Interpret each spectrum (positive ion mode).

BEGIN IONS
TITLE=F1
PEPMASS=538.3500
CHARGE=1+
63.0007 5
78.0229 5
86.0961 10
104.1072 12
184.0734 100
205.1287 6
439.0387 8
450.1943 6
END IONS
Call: Likely the lipid LPC 18:1;O (C26H52NO8P, [M+H]+). Elutes at 5.1 min.
Assigned peaks: 184.0734: C5H15NO4P+ | 104.1072: C5H14NO+ | 86.0961: C5H12N+

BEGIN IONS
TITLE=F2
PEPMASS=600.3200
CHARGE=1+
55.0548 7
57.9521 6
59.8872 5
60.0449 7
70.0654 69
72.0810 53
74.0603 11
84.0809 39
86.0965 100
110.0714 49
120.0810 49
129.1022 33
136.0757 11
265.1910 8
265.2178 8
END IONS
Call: Fragments with one fitting formula: 136.0757 C8H10NO+, 129.1022 C6H13N2O+, 120.0810 C8H10N+, 110.0714 C5H8N3+, 86.0965 C5H12N+, 84.0809 C5H10N+, 74.0603 C3H8NO+, 72.0810 C4H10N+, 70.0654 C4H8N+, 60.0449 C2H6NO+, 55.0548 C4H7+. Commonly read as 120.0810 (phenylalanine immonium), 110.0714 (histidine immonium), 86.0965 (leucine or isoleucine immonium), though other structures fit. Elutes at 4.4 min.

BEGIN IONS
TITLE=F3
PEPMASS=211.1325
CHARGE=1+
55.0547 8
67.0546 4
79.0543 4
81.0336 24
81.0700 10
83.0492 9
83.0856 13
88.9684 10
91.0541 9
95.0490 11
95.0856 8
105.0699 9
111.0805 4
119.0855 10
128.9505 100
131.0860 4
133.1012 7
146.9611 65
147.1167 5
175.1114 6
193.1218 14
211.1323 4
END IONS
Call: Ion C12H19O3+, likely [M+H]+ of C12H18O3; structure open. Some main peaks are unassigned, so the spectrum may be mixed. Elutes at 4.7 min.

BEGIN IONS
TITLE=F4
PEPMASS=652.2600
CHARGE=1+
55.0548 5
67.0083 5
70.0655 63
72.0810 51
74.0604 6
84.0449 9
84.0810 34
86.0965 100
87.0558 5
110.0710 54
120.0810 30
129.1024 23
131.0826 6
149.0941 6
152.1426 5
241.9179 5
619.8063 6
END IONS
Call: Fragments with one fitting formula: 129.1024 C6H13N2O+, 120.0810 C8H10N+, 110.0710 C5H8N3+, 87.0558 C3H7N2O+, 86.0965 C5H12N+, 84.0810 C5H10N+, 84.0449 C4H6NO+, 74.0604 C3H8NO+, 72.0810 C4H10N+, 70.0655 C4H8N+, 55.0548 C4H7+. Commonly read as 120.0810 (phenylalanine immonium), 110.0710 (histidine immonium), 86.0965 (leucine or isoleucine immonium), though other structures fit. Elutes at 4.4 min.

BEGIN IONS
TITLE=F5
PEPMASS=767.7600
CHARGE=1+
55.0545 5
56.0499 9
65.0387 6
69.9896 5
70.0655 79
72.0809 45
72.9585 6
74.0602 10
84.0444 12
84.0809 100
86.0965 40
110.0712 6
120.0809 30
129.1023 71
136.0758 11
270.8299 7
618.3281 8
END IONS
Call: Fragments with one fitting formula: 136.0758 C8H10NO+, 129.1023 C6H13N2O+, 120.0809 C8H10N+, 110.0712 C5H8N3+, 86.0965 C5H12N+, 84.0809 C5H10N+, 84.0444 C4H6NO+, 74.0602 C3H8NO+, 72.0809 C4H10N+, 70.0655 C4H8N+, 65.0387 C5H5+, 56.0499 C3H6N+. Commonly read as 120.0809 (phenylalanine immonium), 86.0965 (leucine or isoleucine immonium), 84.0809 (lysine or pipecolate immonium), though other structures fit. Elutes at 4.2 min.

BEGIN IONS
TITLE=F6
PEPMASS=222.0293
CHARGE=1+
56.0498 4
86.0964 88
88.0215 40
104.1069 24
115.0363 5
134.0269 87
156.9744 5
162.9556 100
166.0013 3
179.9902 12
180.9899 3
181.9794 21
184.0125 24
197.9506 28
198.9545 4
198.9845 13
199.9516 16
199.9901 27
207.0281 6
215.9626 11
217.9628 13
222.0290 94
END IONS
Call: Tentatively Phosphocholine, C[N+](C)(C)CCOP(=O)([O-])O (C5H14NO4P, [M+K]+). Elutes at 0.3 min.

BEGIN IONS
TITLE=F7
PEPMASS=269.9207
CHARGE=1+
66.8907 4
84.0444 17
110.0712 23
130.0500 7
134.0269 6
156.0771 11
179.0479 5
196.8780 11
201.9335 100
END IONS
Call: Unknown. Elutes at 0.2 min.

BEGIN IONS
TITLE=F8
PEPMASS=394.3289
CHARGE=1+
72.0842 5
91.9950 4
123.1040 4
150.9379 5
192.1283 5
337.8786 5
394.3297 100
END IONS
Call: Ion formula probably C22H45NNaO3+. This ion alone may not settle the call. Elutes at 6.6 min.

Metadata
Organism or sample type: Mus musculus
MS platform: Q Exactive
Extract: methanol-water (1:1)
Sex: female
Material: ovary
Method: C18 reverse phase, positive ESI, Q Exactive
Data set: ABX 3D Mouse Plates 17-21
MassIVE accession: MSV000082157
